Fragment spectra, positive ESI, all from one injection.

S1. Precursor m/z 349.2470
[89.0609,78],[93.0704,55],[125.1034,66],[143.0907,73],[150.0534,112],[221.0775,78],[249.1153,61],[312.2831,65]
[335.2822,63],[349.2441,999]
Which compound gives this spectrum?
Best ion formula, uncertain: C18H34N2NaO3+. Another ion of the same compound would help confirm this. Observed at 5.7 min.

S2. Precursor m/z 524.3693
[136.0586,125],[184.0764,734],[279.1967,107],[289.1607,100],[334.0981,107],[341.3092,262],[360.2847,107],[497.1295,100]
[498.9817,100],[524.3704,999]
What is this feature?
Best ion formula, uncertain: C26H55NO7P+. Observed at 5.7 min.

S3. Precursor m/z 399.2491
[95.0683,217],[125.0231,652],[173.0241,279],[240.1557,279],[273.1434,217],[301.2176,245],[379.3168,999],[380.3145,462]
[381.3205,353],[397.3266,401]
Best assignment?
Best ion formula, uncertain: C23H36NaO4+. Another ion of the same compound would help confirm this. Much of the strong signal is not assigned to this ion. Observed at 5.7 min.

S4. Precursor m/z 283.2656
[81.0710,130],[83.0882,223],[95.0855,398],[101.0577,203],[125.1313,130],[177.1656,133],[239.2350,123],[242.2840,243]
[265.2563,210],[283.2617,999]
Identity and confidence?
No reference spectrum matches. No confident formula. Observed at 5.9 min.

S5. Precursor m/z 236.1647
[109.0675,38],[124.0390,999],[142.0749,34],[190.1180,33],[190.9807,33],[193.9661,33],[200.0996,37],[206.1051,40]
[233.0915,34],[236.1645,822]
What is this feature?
Likely formula C14H21NO2 ([M+H]+, ion C14H22NO2+). Observed at 5.9 min.

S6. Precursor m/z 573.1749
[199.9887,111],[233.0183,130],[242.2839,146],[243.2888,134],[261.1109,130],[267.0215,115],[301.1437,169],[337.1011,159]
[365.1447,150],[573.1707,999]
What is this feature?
Best ion formula, uncertain: C30H30NaO10+. A better scan would help confirm this. Observed at 5.9 min.

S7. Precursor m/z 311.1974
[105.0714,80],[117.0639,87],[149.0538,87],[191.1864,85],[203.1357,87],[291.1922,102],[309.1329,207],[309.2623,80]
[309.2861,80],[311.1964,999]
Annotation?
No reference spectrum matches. No confident formula. Neutral losses: HF to 291.1922. Observed at 5.9 min.

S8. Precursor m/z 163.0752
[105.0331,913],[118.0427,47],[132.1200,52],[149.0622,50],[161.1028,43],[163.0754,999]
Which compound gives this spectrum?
Likely formula C10H10O2 ([M+H]+, ion C10H11O2+). Observed at 6.0 min.
Chance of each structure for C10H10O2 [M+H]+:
Allyl benzoate, C=CCOC(=O)c1ccccc1, p=35%
Benzoylacetone, CC(=O)CC(=O)c1ccccc1, p=9%
1-(7-methoxycyclohepta-1,3,4,6-tetraen-1-yl)ethanone, COC1=CC=C=CC=C1C(C)=O, p=4%
other, p=52%

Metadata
MS platform: maXis
Run type: blank
Project: Danone fermentation study
Accession: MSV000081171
